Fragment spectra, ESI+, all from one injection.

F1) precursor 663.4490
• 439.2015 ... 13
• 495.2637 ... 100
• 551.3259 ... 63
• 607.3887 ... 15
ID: Likely Tris(2,4-di-tert-butylphenyl)phosphate, CC(C)(C)c1ccc(OP(=O)(Oc2ccc(C(C)(C)C)cc2C(C)(C)C)Oc2ccc(C(C)(C)C)cc2C(C)(C)C)c(C(C)(C)C)c1 (C42H63O4P, [M+H]+). Class: Organic phosphoric acids and derivatives. (p = 0.80). RT = 4390 s.
Fragment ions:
439.2015 C26H32O4P+
495.2637 C30H40O4P+
551.3259 C34H48O4P+
607.3887 C38H56O4P+ (loss of C4H8)
Ranked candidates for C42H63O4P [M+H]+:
Tris(2,4-di-tert-butylphenyl)phosphate, CC(C)(C)c1ccc(OP(=O)(Oc2ccc(C(C)(C)C)cc2C(C)(C)C)Oc2ccc(C(C)(C)C)cc2C(C)(C)C)c(C(C)(C)C)c1: 0.80
tris(3,5-ditert-butylphenyl) phosphate, CC(C)(C)c1cc(OP(=O)(Oc2cc(C(C)(C)C)cc(C(C)(C)C)c2)Oc2cc(C(C)(C)C)cc(C(C)(C)C)c2)cc(C(C)(C)C)c1: 0.04
not listed: 0.16

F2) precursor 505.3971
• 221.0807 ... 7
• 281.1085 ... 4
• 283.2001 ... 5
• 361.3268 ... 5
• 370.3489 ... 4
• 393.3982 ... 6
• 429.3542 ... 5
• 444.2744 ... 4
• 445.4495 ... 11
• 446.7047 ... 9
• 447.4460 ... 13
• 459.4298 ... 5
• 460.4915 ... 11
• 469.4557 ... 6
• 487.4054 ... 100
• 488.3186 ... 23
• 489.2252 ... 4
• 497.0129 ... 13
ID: Ion formula probably C30H53N2O4+. A better scan would help confirm this. Some main peaks are unassigned, so the spectrum may be mixed. RT = 4390 s

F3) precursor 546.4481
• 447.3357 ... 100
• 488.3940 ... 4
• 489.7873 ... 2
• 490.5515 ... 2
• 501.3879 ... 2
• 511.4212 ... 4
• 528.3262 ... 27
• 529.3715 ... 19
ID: Ion formula probably C34H60NO4+. A better scan would help confirm this. RT = 4390 s

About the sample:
Species: Mus musculus
Mass spectrometer: LTQ Orbitrap Velos
Preparation in this study: MPLEx chloroform/methanol extraction of homogenized lung; lipid (organic) phase analyzed by LC-MS/MS on LTQ Orbitrap Velos, positive mode.
Method: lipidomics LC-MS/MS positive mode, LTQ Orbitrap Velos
Time: 7 days
Material: lung
Study: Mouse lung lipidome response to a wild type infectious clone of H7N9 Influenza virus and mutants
Tags: omics, lipidomics, H7N9
Repository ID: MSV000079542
